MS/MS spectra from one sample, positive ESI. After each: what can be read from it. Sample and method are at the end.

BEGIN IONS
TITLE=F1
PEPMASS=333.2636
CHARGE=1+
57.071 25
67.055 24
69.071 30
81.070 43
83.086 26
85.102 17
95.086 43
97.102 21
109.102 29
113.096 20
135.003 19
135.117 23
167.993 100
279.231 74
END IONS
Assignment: Ion formula C18H37O5+; adduct and structure open. Class: Fatty Acyls. tR 336 s.
Peak formulas, by exact mass: 279.231 C18H31O2+ loss of 3 H2O; 135.117 C10H15+; 113.096 C7H13O+; 109.102 C8H13+; 97.102 C7H13+; 95.086 C7H11+; 85.102 C6H13+; 83.086 C6H11+; 81.070 C6H9+; 69.071 C5H9+; 67.055 C5H7+; 57.071 C4H9+

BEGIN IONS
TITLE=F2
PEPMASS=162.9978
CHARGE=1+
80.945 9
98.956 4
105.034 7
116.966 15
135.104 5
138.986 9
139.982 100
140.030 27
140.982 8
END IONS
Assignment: Likely inorganic or metal-containing ion. tR 341 s.

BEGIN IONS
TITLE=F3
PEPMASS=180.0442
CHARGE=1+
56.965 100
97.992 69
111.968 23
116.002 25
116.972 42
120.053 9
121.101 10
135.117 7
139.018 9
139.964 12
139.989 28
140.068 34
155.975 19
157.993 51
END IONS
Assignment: No confident formula. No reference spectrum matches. tR 343 s.

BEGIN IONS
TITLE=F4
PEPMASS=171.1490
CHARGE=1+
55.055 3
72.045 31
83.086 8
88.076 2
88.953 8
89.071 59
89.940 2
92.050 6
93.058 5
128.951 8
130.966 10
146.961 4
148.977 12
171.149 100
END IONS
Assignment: Tentatively 3-Cyclohexyl-1,1-dimethylurea, CN(C)C(=O)NC1CCCCC1 (C9H18N2O, [M+H]+). tR 346 s.
Peak formulas, by exact mass: 171.149 precursor; 92.050 C6H6N+ loss of C3H13NO; 89.071 C3H9N2O+ loss of C6H10; 83.086 C6H11+ loss of C3H8N2O; 72.045 C3H6NO+ loss of C6H13N; 55.055 C4H7+
Possible structures for C9H18N2O [M+H]+ (probability): 3-Cyclohexyl-1,1-dimethylurea, CN(C)C(=O)NC1CCCCC1 51%; none of these 49%

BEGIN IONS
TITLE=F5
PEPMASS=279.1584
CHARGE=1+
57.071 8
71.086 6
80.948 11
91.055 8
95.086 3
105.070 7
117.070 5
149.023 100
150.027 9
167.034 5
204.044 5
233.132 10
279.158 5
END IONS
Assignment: Likely formula C16H22O4 ([M+H]+, ion C16H23O4+). Class: Benzene and substituted derivatives. tR 351 s.
Peak formulas, by exact mass: 279.158 precursor; 167.034 C8H7O4+; 149.023 C8H5O3+; 117.070 C9H9+; 105.070 C8H9+; 91.055 C7H7+; 71.086 C5H11+; 57.071 C4H9+
Possible structures for C16H22O4 [M+H]+ (probability): Octyl hydrogen phthalate, CCCCCCCCOC(=O)c1ccccc1C(=O)O 25%; Diisobutyl phthalate, CC(C)COC(=O)c1ccccc1C(=O)OCC(C)C 7%; MEHP, CCCCC(CC)COC(=O)c1ccccc1C(=O)O 5%; none of these 63%

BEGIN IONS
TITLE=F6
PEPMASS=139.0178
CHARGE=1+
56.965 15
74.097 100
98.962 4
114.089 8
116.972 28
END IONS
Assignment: Likely inorganic or metal-containing ion. This scan alone may not settle the call. tR 354 s.

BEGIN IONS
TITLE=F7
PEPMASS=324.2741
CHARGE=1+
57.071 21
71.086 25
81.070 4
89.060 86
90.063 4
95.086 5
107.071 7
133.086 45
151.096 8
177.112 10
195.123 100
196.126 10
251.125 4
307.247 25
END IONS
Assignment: Tentatively CCCCCCCCOCCOCCOCCOCCO (C16H34O5, [M+NH4]+). Class: Organooxygen compounds. tR 359 s.
Peak formulas, by exact mass: 307.247 C16H35O5+ loss of NH3; 195.123 C8H19O5+; 177.112 C8H17O4+; 151.096 C6H15O4+; 133.086 C6H13O3+; 107.071 C4H11O3+; 95.086 C7H11+; 89.060 C4H9O2+; 81.070 C6H9+; 71.086 C5H11+; 57.071 C4H9+
Possible structures for C16H34O5 [M+NH4]+ (probability): CCCCCCCCOCCOCCOCCOCCO 64%; none of these 36%

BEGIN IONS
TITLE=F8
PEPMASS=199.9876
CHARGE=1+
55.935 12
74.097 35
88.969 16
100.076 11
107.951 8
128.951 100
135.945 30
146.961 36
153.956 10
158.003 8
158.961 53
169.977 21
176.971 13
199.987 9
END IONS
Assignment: Probably not a sample metabolite as such: iron adduct ion, FeC5H8N2O3+. tR 360 s.

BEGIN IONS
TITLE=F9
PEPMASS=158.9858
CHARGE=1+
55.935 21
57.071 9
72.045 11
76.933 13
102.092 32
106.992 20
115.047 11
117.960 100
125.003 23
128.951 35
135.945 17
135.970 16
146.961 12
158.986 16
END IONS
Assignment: Likely inorganic or metal-containing ion. tR 361 s.

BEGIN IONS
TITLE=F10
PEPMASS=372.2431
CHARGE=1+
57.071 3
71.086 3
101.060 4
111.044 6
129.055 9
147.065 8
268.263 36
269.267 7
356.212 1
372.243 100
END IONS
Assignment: Fragments with one fitting formula: 71.086 C5H11+, 57.071 C4H9+. No confident formula. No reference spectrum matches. tR 362 s.

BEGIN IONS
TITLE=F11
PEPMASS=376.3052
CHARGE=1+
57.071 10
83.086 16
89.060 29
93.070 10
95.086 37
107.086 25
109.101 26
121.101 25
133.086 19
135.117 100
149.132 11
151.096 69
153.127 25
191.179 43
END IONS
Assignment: Likely formula C20H38O5 ([M+NH4]+, ion C20H42NO5+). tR 368 s.
Peak formulas, by exact mass: 191.179 C14H23+; 153.127 C10H17O+; 151.096 C6H15O4+; 149.132 C11H17+; 135.117 C10H15+; 121.101 C9H13+; 109.101 C8H13+; 107.086 C8H11+; 95.086 C7H11+; 93.070 C7H9+; 83.086 C6H11+; 57.071 C4H9+

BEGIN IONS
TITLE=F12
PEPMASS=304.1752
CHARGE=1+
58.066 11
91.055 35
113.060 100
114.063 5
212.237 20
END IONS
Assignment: Likely C=C(C)C(=O)OCCOCCOCCOC(=O)C(=C)C (C14H22O6, [M+NH4]+). Class: Carboxylic acids and derivatives. tR 377 s.
Peak formulas, by exact mass: 113.060 C6H9O2+ (piece *CCOC(=O)C(=C)C); 91.055 C7H7+
Possible structures for C14H22O6 [M+NH4]+ (probability): C=C(C)C(=O)OCCOCCOCCOC(=O)C(=C)C 75%; none of these 25%

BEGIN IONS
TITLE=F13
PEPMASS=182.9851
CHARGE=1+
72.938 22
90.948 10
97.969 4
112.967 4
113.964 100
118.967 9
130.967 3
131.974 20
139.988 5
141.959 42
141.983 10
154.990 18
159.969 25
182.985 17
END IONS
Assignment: Likely inorganic or metal-containing ion. tR 380 s.

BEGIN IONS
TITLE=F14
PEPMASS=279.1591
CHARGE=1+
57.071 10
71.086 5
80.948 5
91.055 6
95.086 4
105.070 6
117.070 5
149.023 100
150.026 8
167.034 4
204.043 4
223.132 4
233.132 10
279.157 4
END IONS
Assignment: Tentatively Octyl hydrogen phthalate, CCCCCCCCOC(=O)c1ccccc1C(=O)O or a related isomer (C16H22O4, [M+H]+). Class: Benzene and substituted derivatives. tR 397 s.
Peak formulas, by exact mass: 279.157 precursor; 223.132 C13H19O3+ loss of C3H4O; 167.034 C8H7O4+; 149.023 C8H5O3+; 117.070 C9H9+; 105.070 C8H9+; 95.086 C7H11+; 91.055 C7H7+; 71.086 C5H11+; 57.071 C4H9+
Possible structures for C16H22O4 [M+H]+ (probability): Octyl hydrogen phthalate, CCCCCCCCOC(=O)c1ccccc1C(=O)O 40%; MEHP, CCCCC(CC)COC(=O)c1ccccc1C(=O)O 15%; Dibutyl phthalate, CCCCOC(=O)c1ccccc1C(=O)OCCCC 6%; Diisobutyl phthalate, CC(C)COC(=O)c1ccccc1C(=O)OCC(C)C 5%; none of these 34%

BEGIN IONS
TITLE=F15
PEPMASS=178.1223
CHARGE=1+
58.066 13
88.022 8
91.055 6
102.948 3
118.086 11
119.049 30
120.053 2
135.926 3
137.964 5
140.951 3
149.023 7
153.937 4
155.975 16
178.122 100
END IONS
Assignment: Ion formula C11H16NO+; adduct and structure open. tR 400 s.

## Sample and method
Instrument: Q Exactive
Sample metadata: run type: blank; method: polar-C18, positive PRM, Q Exactive Plus
Data set: Massive UTEP BB Pos PRM 04192019
Repository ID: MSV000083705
